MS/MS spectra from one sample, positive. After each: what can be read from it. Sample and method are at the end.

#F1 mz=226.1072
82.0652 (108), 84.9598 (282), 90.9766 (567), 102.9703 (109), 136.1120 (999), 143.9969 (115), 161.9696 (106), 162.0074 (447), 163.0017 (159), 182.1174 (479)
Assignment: Best ion formula, uncertain: C11H16NO4+. Some main peaks are unassigned, so the spectrum may be mixed. It comes off at 3.5 min.

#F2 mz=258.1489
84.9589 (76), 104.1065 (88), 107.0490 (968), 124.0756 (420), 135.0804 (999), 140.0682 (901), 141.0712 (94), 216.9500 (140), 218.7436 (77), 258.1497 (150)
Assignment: Ion C16H20NO2+, likely [M+H]+ of C16H19NO2; structure open. It comes off at 3.6 min.
Assigned peaks: 104.1065 = C5H14NO+ | 107.0490 = C7H7O+ | 124.0756 = C7H10NO+ | 135.0804 = C9H11O+ | 258.1497 = C16H20NO2+ (precursor)

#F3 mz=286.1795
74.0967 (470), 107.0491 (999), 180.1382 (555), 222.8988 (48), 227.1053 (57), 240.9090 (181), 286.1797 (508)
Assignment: Ion C18H24NO2+, likely [M+H]+ of C18H23NO2; structure open. It comes off at 3.7 min.
Ranked candidates for C18H23NO2 [M+H]+: 4-[[4-[(2-methylpropylamino)methyl]phenoxy]methyl]phenol, CC(C)CNCc1ccc(OCc2ccc(O)cc2)cc1, p=11% | 4-[[2-[(2-methylpropylamino)methyl]phenoxy]methyl]phenol, CC(C)CNCc1ccccc1OCc1ccc(O)cc1, p=5% | 4-[[2-[(tert-butylamino)methyl]phenoxy]methyl]phenol, CC(C)(C)NCc1ccccc1OCc1ccc(O)cc1, p=3% | other, p=81%
Assigned peaks: 74.0967 = C4H12N+ | 107.0491 = C7H7O+ | 180.1382 = C11H18NO+ | 286.1797 = C18H24NO2+ (precursor)

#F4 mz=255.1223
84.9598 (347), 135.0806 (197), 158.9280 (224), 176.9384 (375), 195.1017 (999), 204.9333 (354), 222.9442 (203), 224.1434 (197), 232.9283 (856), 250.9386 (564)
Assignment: Best ion formula, uncertain: C13H19O5+. This ion alone may not settle the call. It comes off at 4.1 min.

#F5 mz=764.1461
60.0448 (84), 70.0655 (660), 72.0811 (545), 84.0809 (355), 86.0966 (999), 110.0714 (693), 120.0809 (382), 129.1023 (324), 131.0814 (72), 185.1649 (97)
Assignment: Low-mass fragments fit 131.0814 C5H11N2O2+, 129.1023 C6H13N2O+, 120.0809 C8H10N+, 110.0714 C5H8N3+, 86.0966 C5H12N+, 84.0809 C5H10N+, 72.0811 C4H10N+, 70.0655 C4H8N+, 60.0448 C2H6NO+. It comes off at 4.4 min.

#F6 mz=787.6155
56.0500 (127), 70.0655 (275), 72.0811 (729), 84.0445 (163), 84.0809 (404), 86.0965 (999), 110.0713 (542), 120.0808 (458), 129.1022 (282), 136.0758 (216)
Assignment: Low-mass fragments fit 136.0758 C8H10NO+, 129.1022 C6H13N2O+, 120.0808 C8H10N+, 110.0713 C5H8N3+, 86.0965 C5H12N+, 84.0809 C5H10N+, 84.0445 C4H6NO+, 72.0811 C4H10N+, 70.0655 C4H8N+, 56.0500 C3H6N+. It comes off at 4.6 min.

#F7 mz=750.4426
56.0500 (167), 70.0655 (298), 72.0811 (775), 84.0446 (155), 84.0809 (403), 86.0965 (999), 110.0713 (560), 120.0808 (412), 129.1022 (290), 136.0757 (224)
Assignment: Low-mass fragments fit 136.0757 C8H10NO+, 129.1022 C6H13N2O+, 120.0808 C8H10N+, 110.0713 C5H8N3+, 86.0965 C5H12N+, 84.0809 C5H10N+, 84.0446 C4H6NO+, 72.0811 C4H10N+, 70.0655 C4H8N+, 56.0500 C3H6N+. It comes off at 4.6 min.

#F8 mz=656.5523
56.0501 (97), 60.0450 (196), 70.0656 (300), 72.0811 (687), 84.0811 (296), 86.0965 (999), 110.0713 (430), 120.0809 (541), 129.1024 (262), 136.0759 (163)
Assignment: Low-mass fragments fit 136.0759 C8H10NO+, 129.1024 C6H13N2O+, 120.0809 C8H10N+, 110.0713 C5H8N3+, 86.0965 C5H12N+, 84.0811 C5H10N+, 72.0811 C4H10N+, 70.0656 C4H8N+, 60.0450 C2H6NO+, 56.0501 C3H6N+. It comes off at 4.6 min.

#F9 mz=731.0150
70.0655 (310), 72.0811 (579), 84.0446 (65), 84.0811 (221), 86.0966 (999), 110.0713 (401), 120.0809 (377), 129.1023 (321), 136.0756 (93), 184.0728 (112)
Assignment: Low-mass fragments fit 136.0756 C8H10NO+, 129.1023 C6H13N2O+, 120.0809 C8H10N+, 110.0713 C5H8N3+, 86.0966 C5H12N+, 84.0811 C5H10N+, 84.0446 C4H6NO+, 72.0811 C4H10N+, 70.0655 C4H8N+. It comes off at 4.7 min.

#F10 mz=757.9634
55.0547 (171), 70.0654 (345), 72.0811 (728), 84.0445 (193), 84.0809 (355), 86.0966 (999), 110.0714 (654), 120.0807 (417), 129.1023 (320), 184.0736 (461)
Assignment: Low-mass fragments fit 129.1023 C6H13N2O+, 120.0807 C8H10N+, 110.0714 C5H8N3+, 86.0966 C5H12N+, 84.0809 C5H10N+, 84.0445 C4H6NO+, 72.0811 C4H10N+, 70.0654 C4H8N+, 55.0547 C4H7+. It comes off at 4.7 min.

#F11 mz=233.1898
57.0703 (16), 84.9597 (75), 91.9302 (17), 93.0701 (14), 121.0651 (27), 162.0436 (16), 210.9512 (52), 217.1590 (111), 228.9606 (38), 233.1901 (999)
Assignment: Low-mass fragments fit 121.0651 C8H9O+, 93.0701 C7H9+, 57.0703 C4H9+. It comes off at 4.8 min.

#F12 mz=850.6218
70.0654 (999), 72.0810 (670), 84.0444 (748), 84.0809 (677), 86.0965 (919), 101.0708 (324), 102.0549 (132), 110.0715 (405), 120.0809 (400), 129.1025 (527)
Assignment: Low-mass fragments fit 129.1025 C6H13N2O+, 120.0809 C8H10N+, 110.0715 C5H8N3+, 102.0549 C4H8NO2+, 101.0708 C4H9N2O+, 86.0965 C5H12N+, 84.0809 C5H10N+, 84.0444 C4H6NO+, 72.0810 C4H10N+, 70.0654 C4H8N+. It comes off at 5.4 min.

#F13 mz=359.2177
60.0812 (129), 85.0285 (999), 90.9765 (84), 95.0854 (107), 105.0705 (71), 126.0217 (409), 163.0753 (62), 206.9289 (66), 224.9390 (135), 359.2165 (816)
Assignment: Low-mass fragments fit 105.0705 C8H9+, 95.0854 C7H11+, 85.0285 C4H5O2+, 60.0812 C3H10N+. It comes off at 5.6 min.

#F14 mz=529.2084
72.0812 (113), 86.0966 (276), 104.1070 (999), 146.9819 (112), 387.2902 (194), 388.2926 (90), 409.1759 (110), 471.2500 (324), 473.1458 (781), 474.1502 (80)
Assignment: Losses from the precursor: C4H8 to 473.1458. Low-mass fragments fit 104.1070 C5H14NO+, 86.0966 C5H12N+, 72.0812 C4H10N+. It comes off at 6.1 min.

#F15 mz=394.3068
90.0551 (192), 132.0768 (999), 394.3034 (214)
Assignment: Ion C22H40N3O3+, likely [M+H]+ of C22H39N3O3; structure open. This scan alone may not settle the call. It comes off at 6.3 min.
Assigned peaks: 90.0551 = C3H8NO2+ | 132.0768 = C4H10N3O2+ | 394.3034 = C22H40N3O3+ (precursor)

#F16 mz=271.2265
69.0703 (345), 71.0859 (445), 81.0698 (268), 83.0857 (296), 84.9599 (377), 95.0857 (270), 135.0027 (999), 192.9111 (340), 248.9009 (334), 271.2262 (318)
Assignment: Composition C16H31O3+; not identified further. This scan alone may not settle the call. It comes off at 6.4 min.
Assigned peaks: 69.0703 = C5H9+ | 71.0859 = C5H11+ | 81.0698 = C6H9+ | 83.0857 = C6H11+ | 95.0857 = C7H11+ | 271.2262 = C16H31O3+ (precursor)

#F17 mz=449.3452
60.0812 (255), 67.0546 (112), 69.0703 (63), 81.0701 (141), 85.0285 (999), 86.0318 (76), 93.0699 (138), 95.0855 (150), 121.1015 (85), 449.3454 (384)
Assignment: Low-mass fragments fit 121.1015 C9H13+, 95.0855 C7H11+, 93.0699 C7H9+, 85.0285 C4H5O2+, 81.0701 C6H9+, 69.0703 C5H9+, 67.0546 C5H7+, 60.0812 C3H10N+. It comes off at 6.5 min.
